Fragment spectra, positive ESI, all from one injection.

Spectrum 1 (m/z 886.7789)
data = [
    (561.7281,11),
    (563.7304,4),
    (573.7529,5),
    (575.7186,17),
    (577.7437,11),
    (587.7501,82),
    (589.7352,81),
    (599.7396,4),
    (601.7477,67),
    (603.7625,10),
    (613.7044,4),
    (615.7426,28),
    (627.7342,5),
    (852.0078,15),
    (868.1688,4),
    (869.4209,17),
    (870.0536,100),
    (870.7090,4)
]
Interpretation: The ion is C56H104NO6+. This scan alone may not settle the call. Retention time: 70.6 min.

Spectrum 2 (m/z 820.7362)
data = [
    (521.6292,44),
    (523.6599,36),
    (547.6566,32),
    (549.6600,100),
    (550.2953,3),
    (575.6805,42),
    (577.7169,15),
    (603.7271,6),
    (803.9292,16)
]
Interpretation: The ion is C51H98NO6+. This scan alone may not settle the call. Retention time: 70.1 min.

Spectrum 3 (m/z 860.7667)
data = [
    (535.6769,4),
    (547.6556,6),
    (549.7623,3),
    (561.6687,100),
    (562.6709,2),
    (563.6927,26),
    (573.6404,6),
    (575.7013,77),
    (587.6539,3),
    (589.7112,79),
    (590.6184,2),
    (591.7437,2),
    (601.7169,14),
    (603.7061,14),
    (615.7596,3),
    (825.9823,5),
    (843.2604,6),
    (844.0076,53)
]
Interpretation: The ion is C54H102NO6+. This scan alone may not settle the call. Retention time: 70.4 min.

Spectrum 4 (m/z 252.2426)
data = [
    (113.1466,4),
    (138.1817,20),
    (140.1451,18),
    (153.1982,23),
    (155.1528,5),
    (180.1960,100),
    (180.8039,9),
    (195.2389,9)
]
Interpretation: Tentative composition C15H30N3+. This scan alone may not settle the call. Much of the strong signal is not assigned to this ion. Retention time: 70.4 min.

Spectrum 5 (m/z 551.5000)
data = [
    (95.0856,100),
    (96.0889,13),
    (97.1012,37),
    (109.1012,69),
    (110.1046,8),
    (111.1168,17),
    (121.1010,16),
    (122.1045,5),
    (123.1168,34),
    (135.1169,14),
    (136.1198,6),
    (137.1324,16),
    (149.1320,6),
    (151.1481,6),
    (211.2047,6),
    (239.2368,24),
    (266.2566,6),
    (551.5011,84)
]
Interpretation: Tentative composition C35H67O4+. This scan alone may not settle the call. (p = 0.65). Retention time: 70.7 min.
Fragment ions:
- 95.0856 C7H11+
- 97.1012 C7H13+
- 109.1012 C8H13+
- 111.1168 C8H15+
- 121.1010 C9H13+
- 123.1168 C9H15+
- 135.1169 C10H15+
- 137.1324 C10H17+
- 149.1320 C11H17+
- 151.1481 C11H19+
- 211.2047 C14H27O+
- 239.2368 C16H31O+
- 551.5011 C35H67O4+ precursor

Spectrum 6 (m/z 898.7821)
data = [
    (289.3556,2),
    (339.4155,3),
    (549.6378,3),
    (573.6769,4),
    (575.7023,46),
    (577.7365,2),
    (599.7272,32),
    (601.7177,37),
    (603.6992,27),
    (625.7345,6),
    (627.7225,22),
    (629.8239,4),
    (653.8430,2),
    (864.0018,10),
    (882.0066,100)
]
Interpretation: Tentative composition C57H104NO6+. Retention time: 70.5 min.

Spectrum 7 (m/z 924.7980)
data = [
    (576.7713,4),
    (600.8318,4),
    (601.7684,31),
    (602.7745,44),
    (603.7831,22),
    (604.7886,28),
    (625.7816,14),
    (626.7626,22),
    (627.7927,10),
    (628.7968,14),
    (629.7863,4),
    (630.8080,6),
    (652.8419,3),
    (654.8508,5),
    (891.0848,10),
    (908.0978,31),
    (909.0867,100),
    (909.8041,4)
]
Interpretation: The ion is C57H107NNaO6+. This ion alone may not settle the call. Retention time: 70.8 min.

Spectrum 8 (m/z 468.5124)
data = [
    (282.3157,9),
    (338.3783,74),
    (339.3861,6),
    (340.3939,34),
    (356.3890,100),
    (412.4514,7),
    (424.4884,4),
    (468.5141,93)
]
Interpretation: C31H66NO+; most likely C31H66NO as [M]+. No structure assigned. (p = 0.85). Retention time: 70.2 min.
Fragment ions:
- 282.3157 C19H40N+ loss of C12H26O
- 338.3783 C23H48N+ loss of C8H18O
- 340.3939 C23H50N+ loss of C8H16O
- 356.3890 C23H50NO+ loss of C8H16
- 412.4514 C27H58NO+ loss of C4H8
- 424.4884 C29H62N+ loss of C2H4O
- 468.5141 C31H66NO+ precursor

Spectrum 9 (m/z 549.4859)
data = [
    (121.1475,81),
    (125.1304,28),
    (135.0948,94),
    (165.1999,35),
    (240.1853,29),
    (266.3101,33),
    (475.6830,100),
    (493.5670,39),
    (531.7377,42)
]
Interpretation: The ion is C35H65O4+. This scan alone may not settle the call. Retention time: 70.8 min.

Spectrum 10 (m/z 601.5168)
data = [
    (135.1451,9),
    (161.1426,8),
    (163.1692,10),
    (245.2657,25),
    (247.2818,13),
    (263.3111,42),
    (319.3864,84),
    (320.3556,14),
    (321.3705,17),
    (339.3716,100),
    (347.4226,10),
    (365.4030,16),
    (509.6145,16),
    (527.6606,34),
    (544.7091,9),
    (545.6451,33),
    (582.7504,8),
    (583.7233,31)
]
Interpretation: Tentative composition C39H69O4+. This scan alone may not settle the call. Retention time: 70.3 min.

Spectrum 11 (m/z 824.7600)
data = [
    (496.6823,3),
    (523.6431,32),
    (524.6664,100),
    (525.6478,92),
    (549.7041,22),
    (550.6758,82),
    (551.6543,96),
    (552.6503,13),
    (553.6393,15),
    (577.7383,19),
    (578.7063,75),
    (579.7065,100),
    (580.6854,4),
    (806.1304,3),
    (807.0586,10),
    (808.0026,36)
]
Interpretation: Tentative composition C51H100NO6+. The selected precursor is its M+2 isotope peak. Retention time: 70.6 min.

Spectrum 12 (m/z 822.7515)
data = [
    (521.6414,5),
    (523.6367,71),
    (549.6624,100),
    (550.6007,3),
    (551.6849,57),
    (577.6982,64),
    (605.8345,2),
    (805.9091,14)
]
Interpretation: The ion is C51H100NO6+. This scan alone may not settle the call. Retention time: 70.8 min.

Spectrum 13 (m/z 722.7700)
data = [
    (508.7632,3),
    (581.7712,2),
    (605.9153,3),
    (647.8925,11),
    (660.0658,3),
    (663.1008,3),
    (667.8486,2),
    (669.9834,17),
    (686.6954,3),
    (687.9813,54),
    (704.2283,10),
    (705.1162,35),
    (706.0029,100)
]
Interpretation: Tentative composition C48H100NO2+. This scan alone may not settle the call. Much of the strong signal is not assigned to this ion. Retention time: 70.0 min.

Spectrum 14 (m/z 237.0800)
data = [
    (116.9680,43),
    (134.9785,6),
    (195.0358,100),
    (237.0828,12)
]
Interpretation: Reads as calcium adduct ion (CaC8H21O3S+). (p = 0.93). Retention time: 70.3 min.

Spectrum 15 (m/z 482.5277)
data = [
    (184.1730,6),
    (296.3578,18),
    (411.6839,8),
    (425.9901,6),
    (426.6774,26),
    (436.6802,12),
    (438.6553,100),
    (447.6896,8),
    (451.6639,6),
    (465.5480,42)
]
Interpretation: The ion is C32H68NO+. This scan alone may not settle the call. Retention time: 70.5 min.

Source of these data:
Sample origin: Homo sapiens
Acquired on: LTQ Orbitrap Velos
Sample metadata: material: primary human airway epithelial cells; method: lipidomics LC-MS/MS positive mode, HSS T3 column, LTQ Orbitrap Velos; treatment: mock infection; time: 12 h
Data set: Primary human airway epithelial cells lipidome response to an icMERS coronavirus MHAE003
